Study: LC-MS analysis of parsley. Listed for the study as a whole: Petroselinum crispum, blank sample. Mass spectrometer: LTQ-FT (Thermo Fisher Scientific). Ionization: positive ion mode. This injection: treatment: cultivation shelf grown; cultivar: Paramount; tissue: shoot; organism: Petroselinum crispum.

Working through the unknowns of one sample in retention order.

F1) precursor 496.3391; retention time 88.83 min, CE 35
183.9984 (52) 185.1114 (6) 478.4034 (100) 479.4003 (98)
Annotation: Best ion formula, uncertain: C24H51NO7P+. This scan alone may not settle the call. Much of the strong signal is not assigned to this ion.

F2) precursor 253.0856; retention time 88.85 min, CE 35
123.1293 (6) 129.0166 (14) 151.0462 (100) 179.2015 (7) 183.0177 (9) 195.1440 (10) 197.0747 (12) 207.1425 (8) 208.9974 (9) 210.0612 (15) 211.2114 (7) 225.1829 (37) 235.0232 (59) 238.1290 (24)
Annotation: Best ion formula, uncertain: C16H13O3+. Another ion of the same compound would help confirm this. Much of the strong signal is not assigned to this ion.

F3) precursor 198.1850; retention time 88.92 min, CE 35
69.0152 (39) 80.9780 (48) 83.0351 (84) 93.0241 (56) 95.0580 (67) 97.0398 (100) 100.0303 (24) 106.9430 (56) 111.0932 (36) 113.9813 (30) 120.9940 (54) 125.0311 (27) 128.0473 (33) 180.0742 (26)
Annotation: Best ion formula, uncertain: C12H24NO+. Much of the strong signal is not assigned to this ion.

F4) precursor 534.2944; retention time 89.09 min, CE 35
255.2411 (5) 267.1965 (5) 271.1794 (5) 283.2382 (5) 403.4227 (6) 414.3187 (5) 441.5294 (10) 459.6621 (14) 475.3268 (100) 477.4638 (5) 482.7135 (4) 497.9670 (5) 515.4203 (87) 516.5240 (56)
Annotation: Best ion formula, uncertain: C24H50KNO7P+. Another ion of the same compound would help confirm this. Much of the strong signal is not assigned to this ion.

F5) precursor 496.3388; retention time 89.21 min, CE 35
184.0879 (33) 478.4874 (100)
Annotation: Best ion formula, uncertain: C24H51NO7P+. This scan alone may not settle the call. Much of the strong signal is not assigned to this ion.

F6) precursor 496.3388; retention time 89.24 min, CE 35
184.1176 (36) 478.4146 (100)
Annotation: Best ion formula, uncertain: C24H51NO7P+. This scan alone may not settle the call. Much of the strong signal is not assigned to this ion.

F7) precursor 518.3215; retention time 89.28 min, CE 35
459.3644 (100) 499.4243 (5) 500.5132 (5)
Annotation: Best ion formula, uncertain: C24H50NNaO7P+. Another ion of the same compound would help confirm this. Much of the strong signal is not assigned to this ion. The spectrum may be mixed.

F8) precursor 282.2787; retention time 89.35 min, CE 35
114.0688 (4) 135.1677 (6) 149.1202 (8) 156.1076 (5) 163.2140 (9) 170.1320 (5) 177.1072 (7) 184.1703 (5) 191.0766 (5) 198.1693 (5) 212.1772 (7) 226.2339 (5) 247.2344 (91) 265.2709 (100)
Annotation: Best ion formula, uncertain: C18H36NO+. Much of the strong signal is not assigned to this ion.

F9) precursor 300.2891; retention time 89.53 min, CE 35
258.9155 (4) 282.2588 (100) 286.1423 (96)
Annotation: Best ion formula, uncertain: C18H38NO2+. Much of the strong signal is not assigned to this ion.

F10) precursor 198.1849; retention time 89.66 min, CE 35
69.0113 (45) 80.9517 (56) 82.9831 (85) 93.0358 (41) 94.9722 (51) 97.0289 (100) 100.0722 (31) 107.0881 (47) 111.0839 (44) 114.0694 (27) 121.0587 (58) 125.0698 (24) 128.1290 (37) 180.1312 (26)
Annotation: Best ion formula, uncertain: C12H24NO+. Much of the strong signal is not assigned to this ion.

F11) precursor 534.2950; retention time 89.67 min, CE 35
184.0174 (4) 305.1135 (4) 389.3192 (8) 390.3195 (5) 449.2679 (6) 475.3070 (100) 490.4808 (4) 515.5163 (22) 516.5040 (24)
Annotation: Best ion formula, uncertain: C24H50KNO7P+. Another ion of the same compound would help confirm this.

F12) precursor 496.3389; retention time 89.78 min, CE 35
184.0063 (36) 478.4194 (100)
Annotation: Best ion formula, uncertain: C24H51NO7P+. This scan alone may not settle the call. Much of the strong signal is not assigned to this ion.

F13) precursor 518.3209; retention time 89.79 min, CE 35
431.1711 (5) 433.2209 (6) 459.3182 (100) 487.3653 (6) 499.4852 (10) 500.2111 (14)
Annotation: Best ion formula, uncertain: C24H50NNaO7P+. Another ion of the same compound would help confirm this. The spectrum may be mixed.

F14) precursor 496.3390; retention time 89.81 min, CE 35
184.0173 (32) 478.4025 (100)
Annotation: Best ion formula, uncertain: C24H51NO7P+. This scan alone may not settle the call. Much of the strong signal is not assigned to this ion.

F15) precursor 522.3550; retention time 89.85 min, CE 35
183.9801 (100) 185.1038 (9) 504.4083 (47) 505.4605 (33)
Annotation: Best ion formula, uncertain: C26H53NO7P+. This scan alone may not settle the call.

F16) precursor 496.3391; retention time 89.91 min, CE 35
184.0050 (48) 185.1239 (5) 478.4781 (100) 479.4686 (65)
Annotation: Best ion formula, uncertain: C24H51NO7P+. This scan alone may not settle the call. Much of the strong signal is not assigned to this ion.

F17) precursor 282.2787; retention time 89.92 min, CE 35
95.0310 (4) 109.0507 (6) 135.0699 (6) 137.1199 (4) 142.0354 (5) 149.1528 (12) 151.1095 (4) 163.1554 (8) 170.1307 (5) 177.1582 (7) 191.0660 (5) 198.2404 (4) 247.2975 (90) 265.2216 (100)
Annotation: Best ion formula, uncertain: C18H36NO+. Another ion of the same compound would help confirm this. Much of the strong signal is not assigned to this ion.

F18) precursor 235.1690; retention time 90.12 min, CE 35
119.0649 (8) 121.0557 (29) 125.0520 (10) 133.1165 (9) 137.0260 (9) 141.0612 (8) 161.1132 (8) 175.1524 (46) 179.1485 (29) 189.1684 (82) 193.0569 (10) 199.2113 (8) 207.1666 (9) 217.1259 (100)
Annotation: Best ion formula, uncertain: C15H23O2+. Much of the strong signal is not assigned to this ion.

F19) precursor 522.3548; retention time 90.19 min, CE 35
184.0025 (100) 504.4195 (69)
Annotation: Best ion formula, uncertain: C26H53NO7P+. This scan alone may not settle the call.

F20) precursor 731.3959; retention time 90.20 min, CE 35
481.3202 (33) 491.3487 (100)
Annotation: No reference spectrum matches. Formula candidates: C42H60NaO7S+ (72% of fragment height).

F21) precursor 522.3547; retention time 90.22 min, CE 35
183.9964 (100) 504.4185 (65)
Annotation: Best ion formula, uncertain: C26H53NO7P+. This scan alone may not settle the call.

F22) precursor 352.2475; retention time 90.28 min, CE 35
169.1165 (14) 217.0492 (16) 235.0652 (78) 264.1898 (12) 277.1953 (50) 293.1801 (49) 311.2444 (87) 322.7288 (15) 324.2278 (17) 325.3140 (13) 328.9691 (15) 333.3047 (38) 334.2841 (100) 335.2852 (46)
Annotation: Best ion formula, uncertain: C20H34NO4+. Much of the strong signal is not assigned to this ion.

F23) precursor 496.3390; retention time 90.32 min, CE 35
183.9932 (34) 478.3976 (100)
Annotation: Best ion formula, uncertain: C24H51NO7P+. This scan alone may not settle the call. Much of the strong signal is not assigned to this ion.

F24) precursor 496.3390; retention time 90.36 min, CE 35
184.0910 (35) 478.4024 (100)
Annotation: Best ion formula, uncertain: C24H51NO7P+. This scan alone may not settle the call. Much of the strong signal is not assigned to this ion.

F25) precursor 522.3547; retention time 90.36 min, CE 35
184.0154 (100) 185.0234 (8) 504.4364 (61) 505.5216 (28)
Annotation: Best ion formula, uncertain: C26H53NO7P+. This scan alone may not settle the call. Confidence 0.69.
Peak formulas, by exact mass: 184.0154 C7H7NO3P+

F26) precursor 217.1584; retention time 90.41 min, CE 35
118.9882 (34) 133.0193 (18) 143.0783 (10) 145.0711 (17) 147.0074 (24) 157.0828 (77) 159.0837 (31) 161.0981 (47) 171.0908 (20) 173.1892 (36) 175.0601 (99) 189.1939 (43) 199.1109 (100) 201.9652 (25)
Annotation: Best ion formula, uncertain: C15H21O+. Another ion of the same compound would help confirm this. Much of the strong signal is not assigned to this ion.

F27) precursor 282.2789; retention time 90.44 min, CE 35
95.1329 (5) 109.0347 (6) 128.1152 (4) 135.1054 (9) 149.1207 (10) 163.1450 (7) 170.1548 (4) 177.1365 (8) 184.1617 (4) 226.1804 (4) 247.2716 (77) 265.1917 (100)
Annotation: Best ion formula, uncertain: C18H36NO+. Much of the strong signal is not assigned to this ion.

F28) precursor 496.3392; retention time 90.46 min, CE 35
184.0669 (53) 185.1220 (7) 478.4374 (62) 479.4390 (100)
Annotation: Best ion formula, uncertain: C24H51NO7P+. Much of the strong signal is not assigned to this ion.

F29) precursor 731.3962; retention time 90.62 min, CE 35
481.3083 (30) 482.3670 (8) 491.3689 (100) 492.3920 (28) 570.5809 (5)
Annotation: Best ion formula, uncertain: C38H60NaO12+. This scan alone may not settle the call. Confidence 0.70.
Peak formulas, by exact mass: 492.3920 C32H53NaO2+•
